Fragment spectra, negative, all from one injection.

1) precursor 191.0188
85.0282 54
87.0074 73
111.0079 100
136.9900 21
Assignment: Ion formula probably C6H7O7-. RT 1634 s. CE 35.

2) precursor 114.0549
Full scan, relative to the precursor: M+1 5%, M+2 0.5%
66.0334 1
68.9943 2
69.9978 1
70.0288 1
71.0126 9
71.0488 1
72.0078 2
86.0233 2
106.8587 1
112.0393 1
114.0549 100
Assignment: Mass differences fit C2H4 to 86.0233, C3H6 to 72.0078, HNCO to 71.0488. RT 1637 s. CE 35.

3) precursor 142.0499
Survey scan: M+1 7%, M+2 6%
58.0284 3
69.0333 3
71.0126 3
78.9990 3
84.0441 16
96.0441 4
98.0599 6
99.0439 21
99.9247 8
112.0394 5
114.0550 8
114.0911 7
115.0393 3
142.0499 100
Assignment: Mass differences fit CO to 114.0550, CH2O to 112.0394, HNCO to 99.0439, CO2 to 98.0599. By mass alone: 115.0393 C5H7O3-. RT 1644 s. CE 35.

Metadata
Species: Saccharomyces cerevisiae
Acquired on: Thermo Q Exactive Orbitrap
Extract: 80% methanol
Medium: yeast Synthetic Complete Medium
Genotype: histone H3 H113N mutant
Material: yeast cells
Study: A pathogenic role for histone H3 copper reductase activity in a yeast model of Friedreich’s Ataxia
